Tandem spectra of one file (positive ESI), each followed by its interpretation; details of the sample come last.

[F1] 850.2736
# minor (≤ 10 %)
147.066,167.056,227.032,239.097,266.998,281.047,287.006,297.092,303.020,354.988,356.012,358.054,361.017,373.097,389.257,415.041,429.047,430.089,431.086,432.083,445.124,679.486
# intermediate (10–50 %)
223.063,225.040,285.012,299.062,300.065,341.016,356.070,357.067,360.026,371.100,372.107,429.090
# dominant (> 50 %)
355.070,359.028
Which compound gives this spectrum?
Likely siloxane background ion. Retention time: 16.2 min.

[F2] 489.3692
# minor (≤ 10 %)
105.068 [C3H9N2O2+],119.086 [C9H11+],149.135,177.131,191.144 [C13H19O+],203.057
# intermediate (10–50 %)
107.088,109.102 [C8H13+],121.100 [C9H13+],145.102 [C11H13+],147.121,159.122,161.136,163.114,163.146 [C12H19+],173.133 [C13H17+],175.150,177.165 [C13H21+],185.136,187.151,191.185,203.181 [C15H23+],206.159,207.178,220.175,247.171 [C16H23O2+],407.331,408.331,425.342,426.344,435.328,453.332
# dominant (> 50 %)
189.165 [C14H21+],201.165 [C15H21+],205.160 [C14H21O+],219.176 [C15H23O+]
Identity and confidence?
Best ion formula, uncertain: C29H49N2O4+. This ion alone may not settle the call. Retention time: 5.1 min.

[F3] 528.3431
# minor (≤ 10 %)
133.102 [C10H13+],136.040 [C7H6NO2+],149.134 [C11H17+],154.051 [C7H8NO3+],159.118 [C12H15+],175.150 [C13H19+],177.129 [C12H17O+],187.149 [C14H19+],189.165 [C14H21+],203.144 [C14H19O+],213.166 [C16H21+],218.082,225.165 [C17H21+],227.181 [C17H23+],229.196 [C17H25+],231.175 [C16H23O+],243.176 [C17H23O+],243.212 [C18H27+],257.191 [C18H25O+],295.243,297.257,330.172,382.201
# intermediate (10–50 %)
135.117 [C10H15+],147.118 [C11H15+],161.133 [C12H17+],201.165 [C15H21+],211.149 [C16H19+],215.180 [C16H23+],229.160 [C16H21O+],236.093,321.258,340.271,493.314
# dominant (> 50 %)
339.268,492.310
Annotation?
Best ion formula, uncertain: C26H52NNaO6P+. This ion alone may not settle the call. Retention time: 6.4 min.

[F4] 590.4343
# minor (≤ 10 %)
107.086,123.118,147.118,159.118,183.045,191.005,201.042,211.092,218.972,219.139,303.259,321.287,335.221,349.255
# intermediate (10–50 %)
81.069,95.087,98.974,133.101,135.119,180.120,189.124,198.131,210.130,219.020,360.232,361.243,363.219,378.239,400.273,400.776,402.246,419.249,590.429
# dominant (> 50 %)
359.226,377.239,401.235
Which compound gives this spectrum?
Best ion formula, uncertain: C33H61NNaO6+. This ion alone may not settle the call. Retention time: 10.9 min.

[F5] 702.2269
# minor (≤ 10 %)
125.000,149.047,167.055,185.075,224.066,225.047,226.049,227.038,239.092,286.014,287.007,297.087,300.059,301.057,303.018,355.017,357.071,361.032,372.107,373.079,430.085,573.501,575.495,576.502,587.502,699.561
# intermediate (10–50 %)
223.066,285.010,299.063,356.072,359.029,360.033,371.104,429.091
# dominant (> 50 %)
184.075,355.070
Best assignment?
Likely siloxane background ion. Retention time: 14.4 min.

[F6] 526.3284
# minor (≤ 10 %)
107.087 [C8H11+],109.107,123.117 [C9H15+],146.107,159.118 [C12H15+],163.151,171.119,173.132,185.135,213.164,219.146,227.146,229.162,233.153,236.092,239.184,245.150 [C14H22NaO2+],255.180,256.203,259.171 [C17H23O2+],281.228 [C21H29+],295.247,319.241,327.272,373.276 [C24H37O3+ loss of C2H13NNaO3P]
# intermediate (10–50 %)
145.102 [C11H13+],149.134 [C11H17+],161.134,199.153,201.165 [C15H21+],215.182,310.260,337.253,355.264,356.270
# dominant (> 50 %)
309.257
What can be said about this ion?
Best ion formula, uncertain: C26H50NNaO6P+. This ion alone may not settle the call. Retention time: 5.8 min.

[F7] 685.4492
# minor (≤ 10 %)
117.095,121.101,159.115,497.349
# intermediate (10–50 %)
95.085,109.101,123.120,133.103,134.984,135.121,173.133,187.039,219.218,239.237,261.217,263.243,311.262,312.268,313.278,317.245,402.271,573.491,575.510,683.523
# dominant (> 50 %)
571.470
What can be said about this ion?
Best ion formula, uncertain: C37H66O9P+. This scan alone may not settle the call. Retention time: 15.6 min.

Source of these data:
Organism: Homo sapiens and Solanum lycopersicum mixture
Acquired on: maXis
Serum percent: 50
Extract: 70/30 methanol/water, SPE Oasis HLB
Material: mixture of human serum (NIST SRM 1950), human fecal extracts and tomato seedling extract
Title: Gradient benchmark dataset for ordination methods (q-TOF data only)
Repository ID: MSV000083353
